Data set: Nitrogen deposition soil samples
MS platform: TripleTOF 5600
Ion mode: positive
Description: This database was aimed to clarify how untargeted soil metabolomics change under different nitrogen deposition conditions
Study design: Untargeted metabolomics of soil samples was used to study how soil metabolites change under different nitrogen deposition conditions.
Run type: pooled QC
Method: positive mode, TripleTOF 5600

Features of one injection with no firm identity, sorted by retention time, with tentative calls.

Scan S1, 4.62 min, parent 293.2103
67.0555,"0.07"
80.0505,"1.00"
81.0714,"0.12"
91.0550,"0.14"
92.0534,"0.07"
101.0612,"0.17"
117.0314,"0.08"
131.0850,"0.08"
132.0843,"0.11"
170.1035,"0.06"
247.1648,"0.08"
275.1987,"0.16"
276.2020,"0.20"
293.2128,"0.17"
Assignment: Losses from the precursor: H2O to 275.1987. Fragments with one fitting formula: 91.0550 C7H7+, 80.0505 C5H6N+, 67.0555 C5H7+.

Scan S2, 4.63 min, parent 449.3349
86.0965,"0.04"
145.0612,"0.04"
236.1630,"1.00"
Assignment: Candidate ion formulas, none certain: C26H45N2O4+ (score 0.24, explains 84%).

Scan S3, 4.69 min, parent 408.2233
69.0352,"1.00"
83.0491,"0.63" [C5H7O+]
87.0444,"0.50" [C4H7O2+]
101.0593,"0.91" [C5H9O2+]
105.0616,"0.35"
116.9690,"0.21"
119.0709,"0.24" [C5H11O3+]
155.0660,"0.32"
169.0866,"0.59" [C9H13O3+]
173.0831,"0.63" [C11H11NO+•]
187.0983,"0.89" [C12H13NO+•]
255.1218,"0.35"
273.1318,"0.29" [C13H21O6+]
305.1607,"0.23" [C14H25O7+]
Assignment: The ion is C18H34NO9+.

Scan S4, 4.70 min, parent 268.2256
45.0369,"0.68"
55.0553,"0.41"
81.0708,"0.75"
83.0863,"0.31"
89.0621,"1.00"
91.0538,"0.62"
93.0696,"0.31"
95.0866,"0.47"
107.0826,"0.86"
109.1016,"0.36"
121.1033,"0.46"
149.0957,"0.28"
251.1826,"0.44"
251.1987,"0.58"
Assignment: Ion formula probably C16H30NO2+. Some main peaks are unassigned, so the spectrum may be mixed.

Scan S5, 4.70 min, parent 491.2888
130.0651,"0.55" [C9H8N+]
145.1018,"0.22" [C11H13+]
157.1014,"0.16" [C12H13+]
174.0923,"0.19" [C11H12NO+]
269.1895,"0.19" [C19H25O+]
306.1836,"0.16"
308.2015,"0.17" [C21H26NO+]
324.2012,"0.21"
359.2131,"0.15" [C24H27N2O+]
437.2614,"0.48" [C30H33N2O+ (3 H2O lost)]
455.2727,"1.00" [C30H35N2O2+ (2 H2O lost)]
473.2660,"0.25"
473.2827,"0.31" [C30H37N2O3+ (H2O lost)]
473.3055,"0.25"
Assignment: Ion C30H39N2O4+, likely [M+H]+ of C30H38N2O4; structure open.

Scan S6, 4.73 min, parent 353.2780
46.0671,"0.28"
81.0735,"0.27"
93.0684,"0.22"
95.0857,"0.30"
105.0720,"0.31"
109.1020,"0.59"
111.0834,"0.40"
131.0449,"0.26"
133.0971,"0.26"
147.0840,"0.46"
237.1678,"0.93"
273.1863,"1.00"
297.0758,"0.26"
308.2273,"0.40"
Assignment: Fragments with one fitting formula: 109.1020 C8H13+, 95.0857 C7H11+.

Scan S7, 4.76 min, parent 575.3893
72.0793,"0.09"
86.0981,"0.02"
165.1079,"0.24"
199.1432,"0.13"
213.1601,"0.08" [C11H21N2O2+]
227.1770,"0.08" [C12H23N2O2+]
247.1427,"0.08"
312.2290,"0.38" [C16H30N3O3+]
350.2245,"0.53" [C24H30O2+•]
529.2518,"0.25"
575.3904,"1.00" [precursor]
Assignment: Ion formula probably C30H51N6O5+. A better scan would help confirm this.

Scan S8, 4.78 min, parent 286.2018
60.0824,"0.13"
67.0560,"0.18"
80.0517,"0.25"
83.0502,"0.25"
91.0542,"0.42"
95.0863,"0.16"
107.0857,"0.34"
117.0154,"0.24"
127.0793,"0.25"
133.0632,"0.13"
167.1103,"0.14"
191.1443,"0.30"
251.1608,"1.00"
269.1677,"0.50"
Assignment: Ion formula probably C15H28NO4+. A better scan would help confirm this.
